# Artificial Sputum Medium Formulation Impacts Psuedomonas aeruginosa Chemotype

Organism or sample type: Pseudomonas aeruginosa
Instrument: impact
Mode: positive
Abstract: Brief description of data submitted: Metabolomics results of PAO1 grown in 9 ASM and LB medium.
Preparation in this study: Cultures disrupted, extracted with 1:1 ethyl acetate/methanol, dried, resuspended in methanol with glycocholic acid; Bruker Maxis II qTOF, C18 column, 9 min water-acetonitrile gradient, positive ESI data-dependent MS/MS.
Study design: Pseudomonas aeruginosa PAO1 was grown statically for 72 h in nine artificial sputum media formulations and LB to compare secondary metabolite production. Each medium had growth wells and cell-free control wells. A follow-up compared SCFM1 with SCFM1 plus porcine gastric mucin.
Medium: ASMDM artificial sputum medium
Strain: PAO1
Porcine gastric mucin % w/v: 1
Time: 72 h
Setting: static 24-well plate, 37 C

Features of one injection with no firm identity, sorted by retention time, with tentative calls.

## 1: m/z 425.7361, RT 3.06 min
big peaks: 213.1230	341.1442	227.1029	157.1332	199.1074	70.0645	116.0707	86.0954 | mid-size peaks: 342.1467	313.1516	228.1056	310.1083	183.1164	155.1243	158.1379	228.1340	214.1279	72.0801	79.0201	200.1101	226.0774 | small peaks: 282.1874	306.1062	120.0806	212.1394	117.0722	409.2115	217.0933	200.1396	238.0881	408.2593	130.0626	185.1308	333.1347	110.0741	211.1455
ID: Low-mass fragments fit 116.0707 C5H10NO2+, 86.0954 C5H12N+, 72.0801 C4H10N+, 70.0645 C4H8N+.

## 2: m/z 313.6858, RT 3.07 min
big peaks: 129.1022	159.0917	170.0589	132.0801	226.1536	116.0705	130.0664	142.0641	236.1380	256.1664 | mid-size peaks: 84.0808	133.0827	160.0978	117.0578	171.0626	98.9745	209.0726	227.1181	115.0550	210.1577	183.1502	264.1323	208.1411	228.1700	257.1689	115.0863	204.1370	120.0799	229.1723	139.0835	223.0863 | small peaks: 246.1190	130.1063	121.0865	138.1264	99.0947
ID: Low-mass fragments fit 84.0808 C5H10N+.

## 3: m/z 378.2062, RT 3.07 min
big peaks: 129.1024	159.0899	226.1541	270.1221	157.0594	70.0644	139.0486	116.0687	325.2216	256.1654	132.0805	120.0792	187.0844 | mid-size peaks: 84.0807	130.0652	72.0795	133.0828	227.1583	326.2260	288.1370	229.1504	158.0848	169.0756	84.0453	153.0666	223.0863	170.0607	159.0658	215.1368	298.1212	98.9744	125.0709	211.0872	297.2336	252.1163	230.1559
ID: Low-mass fragments fit 132.0805 C9H10N+, 130.0652 C9H8N+, 84.0807 C5H10N+, 84.0453 C4H6NO+, 72.0795 C4H10N+, 70.0644 C4H8N+.

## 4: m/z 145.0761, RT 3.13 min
big peaks: 145.0755 [C9H9N2+ (precursor)]	128.0495 [C9H6N+ loss of NH3] | mid-size peaks: 129.0545	77.0370 [C6H5+ loss of C3H4N2]	101.0387 [C8H5+ loss of CH4N2]	104.0500 [C7H6N+ loss of C2H3N]	118.0653 [C8H8N+ loss of HCN]	60.9852	103.0520	102.9691	90.0451	116.0475 | small peaks: 104.9931	136.9227	121.0085	84.9576
ID: Likely formula C9H8N2 ([M+H]+, ion C9H9N2+). A better scan would help confirm this.
Chance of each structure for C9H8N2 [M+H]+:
- 4-Aminoquinoline, Nc1ccnc2ccccc12 (0.47)
- 2-aminoquinoline, Nc1ccc2ccccc2n1 (0.12)
- not listed (0.41)

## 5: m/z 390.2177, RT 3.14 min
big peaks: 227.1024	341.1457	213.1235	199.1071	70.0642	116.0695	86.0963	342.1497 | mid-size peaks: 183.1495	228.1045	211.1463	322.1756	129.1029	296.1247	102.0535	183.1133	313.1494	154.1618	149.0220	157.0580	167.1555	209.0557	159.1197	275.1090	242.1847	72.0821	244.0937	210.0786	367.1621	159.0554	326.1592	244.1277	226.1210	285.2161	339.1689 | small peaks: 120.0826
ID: Low-mass fragments fit 129.1029 C6H13N2O+, 116.0695 C5H10NO2+, 102.0535 C4H8NO2+, 86.0963 C5H12N+, 70.0642 C4H8N+.

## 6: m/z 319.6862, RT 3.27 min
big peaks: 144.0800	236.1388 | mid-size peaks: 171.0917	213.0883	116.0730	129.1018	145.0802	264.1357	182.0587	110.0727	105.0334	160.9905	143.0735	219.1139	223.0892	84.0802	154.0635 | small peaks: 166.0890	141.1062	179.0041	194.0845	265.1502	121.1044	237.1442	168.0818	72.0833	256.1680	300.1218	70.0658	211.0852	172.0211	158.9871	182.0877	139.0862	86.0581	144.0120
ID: Low-mass fragments fit 84.0802 C5H10N+.

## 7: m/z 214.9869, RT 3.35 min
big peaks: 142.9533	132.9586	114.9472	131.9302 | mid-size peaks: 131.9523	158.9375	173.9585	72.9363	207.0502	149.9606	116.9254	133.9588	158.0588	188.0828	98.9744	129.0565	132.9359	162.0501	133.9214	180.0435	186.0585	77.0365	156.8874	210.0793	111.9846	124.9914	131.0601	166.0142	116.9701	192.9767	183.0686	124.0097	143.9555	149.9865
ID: Reads as inorganic or metal-containing ion.

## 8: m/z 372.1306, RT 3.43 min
big peaks: 211.0863 [C13H11N2O+ from *C(=O)c1ccccc1NCc1ccncc1]	210.0794	372.1281 [C20H17F3N3O+ (precursor)]	209.0716 [C13H9N2O+] | mid-size peaks: 120.0800 [C8H10N+]	182.0827	212.0896	357.1071	201.0670	121.0987	73.0301 | small peaks: 154.0727	224.1605	251.0843	206.1288	155.0798	253.0609	215.0841	97.0277	159.0934	253.0913	82.0654	221.0731	167.0644	70.0620	103.0530	235.0998	265.0434	279.1327	308.1406	246.8983	146.0767	147.1134	196.0411	243.9980	226.1203
ID: [M+H]+ of C20H16F3N3O, probably O=C(Nc1cccc(C(F)(F)F)c1)c1ccccc1NCc1ccncc1.
Chance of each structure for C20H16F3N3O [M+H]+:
- O=C(Nc1cccc(C(F)(F)F)c1)c1ccccc1NCc1ccncc1 (0.70)
- not listed (0.30)

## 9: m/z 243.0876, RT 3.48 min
big peaks: 198.0665 [C11H8N3O+ loss of CH3NO]	172.0859 [C10H10N3+ loss of C2HNO2]	243.0874 [C12H11N4O2+ (precursor)]	170.0708 [C10H8N3+ loss of C2H3NO2]	160.9914 | mid-size peaks: 200.0789	130.0651 [C9H8N+]	157.0646	216.0733	173.0882	98.9764	111.0846	141.0013	122.0712 [C6H8N3+]	221.0735	179.0016	152.0717	113.0596	72.0794	99.9780	116.9872	199.0974 [C11H11N4+ loss of CO2]	144.0744	113.9621	72.9361	124.9899	100.9723	119.9186	182.0727 | small peaks: 218.8625
ID: [M+H]+ of C12H10N4O2; best candidate, uncertain: lumichrome, Cc1cc2nc3[nH]c(=O)[nH]c(=O)c3nc2cc1C. Class: Pteridines and derivatives.
Chance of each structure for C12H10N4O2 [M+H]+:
- lumichrome, Cc1cc2nc3[nH]c(=O)[nH]c(=O)c3nc2cc1C (0.58)
- 7,9-dimethyl-1H-benzo[g]pteridine-2,4-dione, Cc1cc(C)c2nc3[nH]c(=O)[nH]c(=O)c3nc2c1 (0.03)
- not listed (0.39)

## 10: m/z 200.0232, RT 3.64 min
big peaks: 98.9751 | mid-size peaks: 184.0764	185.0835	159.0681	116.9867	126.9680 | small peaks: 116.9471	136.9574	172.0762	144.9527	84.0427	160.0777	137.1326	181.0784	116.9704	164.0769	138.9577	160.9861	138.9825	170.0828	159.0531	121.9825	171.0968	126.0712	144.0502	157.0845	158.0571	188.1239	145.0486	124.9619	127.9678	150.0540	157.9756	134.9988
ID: Reads as calcium adduct ion (CaC6H10NO4+).

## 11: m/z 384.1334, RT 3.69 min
big peaks: 223.0852 [C14H11N2O+]	211.0855 [C13H11N2O+] | mid-size peaks: 384.1345 [C23H18N3O3+ (precursor)]	224.0892	366.1222 [C23H16N3O2+ loss of H2O]	212.0911 | small peaks: 367.1246	222.0881	351.1026	316.1153	344.1118	93.0681	233.1055	263.0174	286.0987	341.1157	262.0224	349.1505	221.0766	313.2025	198.0651	130.0849	354.1190	133.0993	133.0645	139.1103	195.0966	112.1108	303.1129	197.0964	107.0108	158.0864	136.0613	239.0790	267.0335	326.3376
ID: Best ion formula, uncertain: C23H18N3O3+. A better scan would help confirm this.

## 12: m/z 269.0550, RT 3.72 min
big peaks: 179.0596 [C12H7N2+ loss of C2H2O4]	251.0444 | mid-size peaks: 223.0492 [C13H7N2O2+ loss of CH2O2]	180.0623	252.0484	207.0554 [C13H7N2O+ loss of CH2O3]	194.0465 | small peaks: 224.0562	152.0513	211.0494	269.0556 [C14H9N2O4+ (precursor)]	206.0569	241.0586	153.0035	171.0580	167.0576	70.0632	195.0542	232.0831	120.0894
ID: [M+H]+ of C14H8N2O4, probably Phenazine-1,6-dicarboxylic acid, O=C(O)c1cccc2nc3c(C(=O)O)cccc3nc12. Class: Diazanaphthalenes.
Chance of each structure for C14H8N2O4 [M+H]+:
- Phenazine-1,6-dicarboxylic acid, O=C(O)c1cccc2nc3c(C(=O)O)cccc3nc12 (0.79)
- not listed (0.21)

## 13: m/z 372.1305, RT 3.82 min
big peaks: 211.0862 [C13H11N2O+]	210.0788	372.1311 [C20H17F3N3O+ (precursor)]	212.0914 | mid-size peaks: 268.0621	252.0885	182.0842	209.0696 [C13H9N2O+]	196.0614	121.0868 | small peaks: 310.1110	154.1256	183.0900 [C12H11N2+]	212.0571	155.0806	102.0537	277.1272	269.0883	370.1436	166.0853	156.0739	203.1272	328.1919	157.0826	165.1108	175.1158	195.0554	334.0961	271.0828	274.0721	350.0783	255.1499	294.1217	309.1673	153.1396	156.0525
ID: [M+H]+ of C20H16F3N3O; best candidate, uncertain: O=C(Nc1cccc(C(F)(F)F)c1)c1ccccc1NCc1ccncc1. A better scan would help confirm this.
Chance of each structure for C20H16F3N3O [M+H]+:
- O=C(Nc1cccc(C(F)(F)F)c1)c1ccccc1NCc1ccncc1 (0.62)
- not listed (0.38)

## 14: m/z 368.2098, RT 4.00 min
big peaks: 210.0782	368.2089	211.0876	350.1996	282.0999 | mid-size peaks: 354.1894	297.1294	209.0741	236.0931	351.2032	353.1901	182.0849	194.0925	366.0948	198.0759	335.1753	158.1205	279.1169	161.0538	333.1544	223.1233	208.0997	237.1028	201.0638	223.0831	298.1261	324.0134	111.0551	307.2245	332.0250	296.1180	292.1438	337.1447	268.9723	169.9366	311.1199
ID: Precursor loses H2O to 350.1996. Low-mass fragments fit 111.0551 C5H7N2O+.

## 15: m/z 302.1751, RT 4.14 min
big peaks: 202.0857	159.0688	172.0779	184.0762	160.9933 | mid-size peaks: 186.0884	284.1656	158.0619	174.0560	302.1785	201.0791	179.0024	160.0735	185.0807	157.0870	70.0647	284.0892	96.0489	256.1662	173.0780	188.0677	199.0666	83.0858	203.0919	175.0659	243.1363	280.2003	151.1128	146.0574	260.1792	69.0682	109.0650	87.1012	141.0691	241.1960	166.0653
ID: Best ion formula, uncertain: C18H24NO3+.

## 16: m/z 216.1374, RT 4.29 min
big peaks: 216.1374 [C14H18NO+ (precursor)]	159.0674 | mid-size peaks: 142.9531	160.0731	132.9581	172.0754 [C11H10NO+ loss of C3H8]	114.9461	131.9472 | small peaks: 200.0590	98.9777	72.9371	187.1216	143.9628	158.0609	105.0754	149.9613	150.9695	70.9582	146.0583	91.9023	133.9294	134.0215	90.9494	131.0708	108.0297	141.9790	72.0446	116.0471	145.0702	130.0652	173.0873	120.0464	144.0653	190.0634	132.0551	134.0509
ID: [M+H]+ of C14H17NO; best candidate, uncertain: Pseudane V, CCCCCc1cc(=O)c2ccccc2[nH]1. Class: Quinolines and derivatives.
Chance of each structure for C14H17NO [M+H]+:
- Pseudane V, CCCCCc1cc(=O)c2ccccc2[nH]1 (0.58)
- 2-isopentylquinoline-4-one, CC(C)CCc1cc(=O)c2ccccc2[nH]1 (0.08)
- not listed (0.34)
